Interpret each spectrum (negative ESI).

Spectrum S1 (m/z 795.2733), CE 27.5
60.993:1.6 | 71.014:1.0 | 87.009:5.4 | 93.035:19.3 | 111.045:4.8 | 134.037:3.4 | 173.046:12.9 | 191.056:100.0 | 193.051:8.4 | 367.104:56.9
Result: Small ions: 93.035 C6H5O-, 87.009 C3H3O3-. Formula: undetermined. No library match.

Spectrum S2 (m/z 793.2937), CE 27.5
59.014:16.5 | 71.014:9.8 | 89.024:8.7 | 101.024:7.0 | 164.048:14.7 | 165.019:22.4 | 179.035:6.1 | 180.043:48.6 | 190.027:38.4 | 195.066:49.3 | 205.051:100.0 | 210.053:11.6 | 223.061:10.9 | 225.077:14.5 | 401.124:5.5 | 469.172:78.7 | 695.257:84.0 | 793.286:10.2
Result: Tentative composition C38H49O18-. (p = 0.77).
Annotated peaks: 793.286: C38H49O18- (precursor); 695.257: C33H43O16-; 469.172: C22H29O11-; 401.124: C21H21O8-; 225.077: C11H13O5-; 223.061: C11H11O5-; 210.053: C10H10O5-•; 205.051: C11H9O4-; 195.066: C10H11O4-; 190.027: C10H6O4-•; 180.043: C9H8O4-•; 179.035: C9H7O4-; 165.019: C8H5O4-; 164.048: C9H8O3-•; 101.024: C4H5O3-; 89.024: C3H5O3-; 71.014: C3H3O2-; 59.014: C2H3O2-

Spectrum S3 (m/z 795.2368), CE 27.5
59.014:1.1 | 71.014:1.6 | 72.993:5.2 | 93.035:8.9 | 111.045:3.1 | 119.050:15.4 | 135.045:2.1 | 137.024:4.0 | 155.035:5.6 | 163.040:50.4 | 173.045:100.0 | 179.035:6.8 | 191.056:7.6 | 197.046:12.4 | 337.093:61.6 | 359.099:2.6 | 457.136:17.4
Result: C36H43O20-; most likely C36H44O20 as [M-H]-. No structure assigned. (p = 0.84).
Annotated peaks: 457.136: C20H25O12-; 337.093: C16H17O8-; 197.046: C9H9O5-; 191.056: C7H11O6-; 179.035: C9H7O4-; 173.045: C7H9O5-; 163.040: C9H7O3-; 155.035: C7H7O4-; 137.024: C7H5O3-; 119.050: C8H7O-; 93.035: C6H5O-; 72.993: C2HO3-

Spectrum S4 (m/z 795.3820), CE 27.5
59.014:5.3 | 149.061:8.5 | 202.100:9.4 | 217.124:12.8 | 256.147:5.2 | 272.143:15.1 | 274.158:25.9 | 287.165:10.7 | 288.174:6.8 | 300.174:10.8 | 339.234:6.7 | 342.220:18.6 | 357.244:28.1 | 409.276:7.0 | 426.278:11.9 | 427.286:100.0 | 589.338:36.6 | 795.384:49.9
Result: Tentative composition C40H59O16-. (p = 0.76).
Annotated peaks: 795.384: C40H59O16- (precursor); 589.338: C33H49O9-; 427.286: C27H39O4-; 426.278: C27H38O4-•; 409.276: C27H37O3-; 357.244: C23H33O3-; 342.220: C22H30O3-•; 339.234: C23H31O2-; 300.174: C19H24O3-•; 287.165: C18H23O3-; 274.158: C17H22O3-•; 272.143: C17H20O3-•; 217.124: C14H17O2-; 149.061: C9H9O2-; 59.014: C2H3O2-

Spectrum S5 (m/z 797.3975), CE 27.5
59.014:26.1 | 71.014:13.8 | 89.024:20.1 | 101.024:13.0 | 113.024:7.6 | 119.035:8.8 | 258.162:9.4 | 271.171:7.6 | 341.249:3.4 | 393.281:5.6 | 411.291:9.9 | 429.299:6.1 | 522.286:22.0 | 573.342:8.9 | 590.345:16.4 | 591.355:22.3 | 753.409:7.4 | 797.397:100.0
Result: C40H61O16-; most likely C40H62O16 as [M-H]-. No structure assigned. (p = 0.78).
Annotated peaks: 797.397: C40H61O16- (precursor); 753.409: C39H61O14-; 591.355: C33H51O9-; 590.345: C33H50O9-•; 573.342: C33H49O8-; 522.286: C28H42O9-•; 411.291: C27H39O3-; 393.281: C27H37O2-; 341.249: C23H33O2-; 271.171: C18H23O2-; 258.162: C17H22O2-•; 119.035: C4H7O4-; 113.024: C5H5O3-; 101.024: C4H5O3-; 89.024: C3H5O3-; 71.014: C3H3O2-; 59.014: C2H3O2-

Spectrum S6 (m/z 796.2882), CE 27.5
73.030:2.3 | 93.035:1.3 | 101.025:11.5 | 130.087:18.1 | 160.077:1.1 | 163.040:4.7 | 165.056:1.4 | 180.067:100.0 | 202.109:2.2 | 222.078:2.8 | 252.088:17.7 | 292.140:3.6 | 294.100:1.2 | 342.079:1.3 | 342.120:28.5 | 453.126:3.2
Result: Small ions: 130.087 C6H12NO2-, 101.025 C4H5O3-. Formula: undetermined. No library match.

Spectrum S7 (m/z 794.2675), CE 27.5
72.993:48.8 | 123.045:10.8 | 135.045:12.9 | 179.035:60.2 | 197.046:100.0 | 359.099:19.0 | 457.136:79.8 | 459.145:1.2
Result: Small ions: 123.045 C7H7O2-, 72.993 C2HO3-. Formula: undetermined. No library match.

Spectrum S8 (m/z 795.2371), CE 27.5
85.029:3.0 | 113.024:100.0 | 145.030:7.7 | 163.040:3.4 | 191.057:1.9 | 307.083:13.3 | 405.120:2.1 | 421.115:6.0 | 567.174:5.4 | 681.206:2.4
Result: Tentative composition C36H43O20-. (p = 0.73).
Annotated peaks: 567.174: C26H31O14-; 421.115: C20H21O10-; 307.083: C15H15O7-; 145.030: C9H5O2-; 113.024: C5H5O3-

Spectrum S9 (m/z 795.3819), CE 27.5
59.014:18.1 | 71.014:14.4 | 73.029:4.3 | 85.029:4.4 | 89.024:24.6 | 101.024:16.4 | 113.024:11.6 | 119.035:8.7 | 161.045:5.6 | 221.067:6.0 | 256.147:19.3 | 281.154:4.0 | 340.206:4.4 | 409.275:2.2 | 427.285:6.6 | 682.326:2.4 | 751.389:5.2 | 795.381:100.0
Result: C40H59O16-; most likely C40H60O16 as [M-H]-. No structure assigned. (p = 0.72).
Annotated peaks: 795.381: C40H59O16- (precursor); 751.389: C39H59O14-; 427.285: C27H39O4-; 409.275: C27H37O3-; 340.206: C22H28O3-•; 256.147: C17H20O2-•; 221.067: C8H13O7-; 161.045: C6H9O5-; 119.035: C4H7O4-; 113.024: C5H5O3-; 101.024: C4H5O3-; 89.024: C3H5O3-; 85.029: C4H5O2-; 73.029: C3H5O2-; 71.014: C3H3O2-; 59.014: C2H3O2-

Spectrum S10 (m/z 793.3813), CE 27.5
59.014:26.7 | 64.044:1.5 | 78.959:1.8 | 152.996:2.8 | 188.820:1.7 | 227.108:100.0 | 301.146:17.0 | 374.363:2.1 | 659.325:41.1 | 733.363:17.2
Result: Tentative composition C44H57O13-. (p = 0.66).
Ranked candidates for C42H54O11 [M+CH3COO]-: 43% CC(C)(c1ccc(OCC(O)CO)cc1)c1ccc(OCC(O)COC(CO)COc2ccc(C(C)(C)c3ccc(OCC(O)CO)cc3)cc2)cc1; 57% other
Annotated peaks: 659.325: C39H47O9-; 301.146: C18H21O4-; 227.108: C15H15O2-; 59.014: C2H3O2-

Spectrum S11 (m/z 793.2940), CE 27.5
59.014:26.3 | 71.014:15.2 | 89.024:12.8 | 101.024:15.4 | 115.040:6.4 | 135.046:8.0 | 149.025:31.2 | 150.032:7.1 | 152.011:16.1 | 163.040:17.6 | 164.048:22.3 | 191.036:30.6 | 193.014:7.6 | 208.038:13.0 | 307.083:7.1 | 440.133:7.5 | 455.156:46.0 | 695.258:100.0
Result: Small ions: 115.040 C5H7O3-, 101.024 C4H5O3-, 89.024 C3H5O3-, 71.014 C3H3O2-, 59.014 C2H3O2-. Formula: undetermined. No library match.

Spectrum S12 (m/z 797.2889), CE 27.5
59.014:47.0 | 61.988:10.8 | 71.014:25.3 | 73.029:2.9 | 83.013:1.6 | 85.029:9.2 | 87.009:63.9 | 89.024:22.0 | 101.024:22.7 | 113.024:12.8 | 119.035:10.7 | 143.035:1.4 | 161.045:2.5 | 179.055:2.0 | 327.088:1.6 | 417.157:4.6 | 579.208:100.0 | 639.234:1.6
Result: Tentative composition C37H49O19-. (p = 0.81).
Annotated peaks: 579.208: C28H35O13-; 417.157: C22H25O8-; 119.035: C4H7O4-; 113.024: C5H5O3-; 101.024: C4H5O3-; 89.024: C3H5O3-; 87.009: C3H3O3-; 85.029: C4H5O2-; 71.014: C3H3O2-; 59.014: C2H3O2-

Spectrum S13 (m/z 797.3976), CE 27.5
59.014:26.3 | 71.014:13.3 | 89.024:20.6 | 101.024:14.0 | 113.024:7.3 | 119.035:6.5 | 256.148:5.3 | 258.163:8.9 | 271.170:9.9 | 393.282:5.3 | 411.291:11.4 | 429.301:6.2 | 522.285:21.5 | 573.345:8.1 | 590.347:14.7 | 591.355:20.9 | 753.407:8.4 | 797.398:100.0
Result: C40H61O16-; most likely C40H62O16 as [M-H]-. No structure assigned. (p = 0.78).
Annotated peaks: 797.398: C40H61O16- (precursor); 753.407: C39H61O14-; 591.355: C33H51O9-; 590.347: C33H50O9-•; 573.345: C33H49O8-; 522.285: C28H42O9-•; 429.301: C27H41O4-; 411.291: C27H39O3-; 393.282: C27H37O2-; 271.170: C18H23O2-; 258.163: C17H22O2-•; 256.148: C17H20O2-•; 119.035: C4H7O4-; 113.024: C5H5O3-; 101.024: C4H5O3-; 89.024: C3H5O3-; 71.014: C3H3O2-; 59.014: C2H3O2-

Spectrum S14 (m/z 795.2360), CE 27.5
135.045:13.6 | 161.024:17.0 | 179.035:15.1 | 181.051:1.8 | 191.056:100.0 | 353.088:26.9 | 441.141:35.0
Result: Tentative composition C36H43O20-. (p = 0.83).
Annotated peaks: 441.141: C20H25O11-; 353.088: C16H17O9-; 191.056: C7H11O6-; 179.035: C9H7O4-; 161.024: C9H5O3-; 135.045: C8H7O2-

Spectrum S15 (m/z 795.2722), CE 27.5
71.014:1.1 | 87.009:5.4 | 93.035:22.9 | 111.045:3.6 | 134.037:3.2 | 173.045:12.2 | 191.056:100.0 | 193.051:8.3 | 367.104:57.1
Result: Small ions: 93.035 C6H5O-, 87.009 C3H3O3-. Formula: undetermined. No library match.

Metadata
Species named by the depositors: Coptis chinensis
MS platform: Q Exactive
Study: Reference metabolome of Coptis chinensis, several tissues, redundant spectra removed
